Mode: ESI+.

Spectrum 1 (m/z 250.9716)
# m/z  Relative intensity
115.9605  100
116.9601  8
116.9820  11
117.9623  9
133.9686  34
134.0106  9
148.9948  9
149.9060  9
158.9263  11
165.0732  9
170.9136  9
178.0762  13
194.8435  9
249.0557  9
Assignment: Formula candidates: C7H8ClN2O2S2+ (score 0.30, explains 57%). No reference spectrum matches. RT 234 s.

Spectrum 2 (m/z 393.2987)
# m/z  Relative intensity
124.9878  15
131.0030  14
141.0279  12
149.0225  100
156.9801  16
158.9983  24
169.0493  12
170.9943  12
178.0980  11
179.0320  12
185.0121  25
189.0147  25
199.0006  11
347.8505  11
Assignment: Low-mass fragments fit 141.0279 C5H5N2O3+. No formula scored well. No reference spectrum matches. RT 184 s.

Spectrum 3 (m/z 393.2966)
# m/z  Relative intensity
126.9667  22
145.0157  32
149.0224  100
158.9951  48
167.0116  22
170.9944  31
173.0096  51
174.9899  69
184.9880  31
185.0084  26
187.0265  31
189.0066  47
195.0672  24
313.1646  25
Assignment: Tentative composition C22H42NaO4+. A better scan would help confirm this. Much of the strong signal is not assigned to this ion. RT 427 s.

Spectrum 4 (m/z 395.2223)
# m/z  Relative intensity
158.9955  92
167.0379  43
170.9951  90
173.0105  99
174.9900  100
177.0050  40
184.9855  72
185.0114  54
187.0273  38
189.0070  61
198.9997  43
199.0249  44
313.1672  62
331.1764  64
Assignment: Reads as metal adduct ion. A better scan would help confirm this. RT 190 s.

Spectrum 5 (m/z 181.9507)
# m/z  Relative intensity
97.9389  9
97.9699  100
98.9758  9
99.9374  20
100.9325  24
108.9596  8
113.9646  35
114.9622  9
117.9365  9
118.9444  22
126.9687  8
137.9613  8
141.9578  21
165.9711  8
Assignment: Reads as inorganic or metal-containing ion. RT 480 s.

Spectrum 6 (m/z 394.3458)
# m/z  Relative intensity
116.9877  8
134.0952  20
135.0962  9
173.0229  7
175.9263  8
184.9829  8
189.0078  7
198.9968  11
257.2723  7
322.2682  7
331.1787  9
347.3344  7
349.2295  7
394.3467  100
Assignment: Tentative composition C28H44N+. A better scan would help confirm this. RT 412 s.

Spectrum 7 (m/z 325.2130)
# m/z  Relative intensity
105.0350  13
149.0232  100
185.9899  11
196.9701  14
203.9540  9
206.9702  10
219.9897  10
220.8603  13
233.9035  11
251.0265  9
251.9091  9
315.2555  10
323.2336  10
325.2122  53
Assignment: Ion formula C20H30NaO2+; adduct and structure open. This ion alone may not settle the call. Much of the strong signal is not assigned to this ion. RT 155 s.

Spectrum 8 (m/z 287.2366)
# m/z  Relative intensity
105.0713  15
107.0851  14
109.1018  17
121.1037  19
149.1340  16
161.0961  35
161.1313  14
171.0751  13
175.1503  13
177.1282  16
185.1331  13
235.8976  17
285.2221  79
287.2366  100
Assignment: Tentative composition C20H31O+. RT 175 s.

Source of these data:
Organism: Homo sapiens
Acquired on: maXis
Study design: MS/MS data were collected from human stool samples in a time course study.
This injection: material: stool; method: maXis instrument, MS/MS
Project: Human Stool Study from Human Stool
Accession: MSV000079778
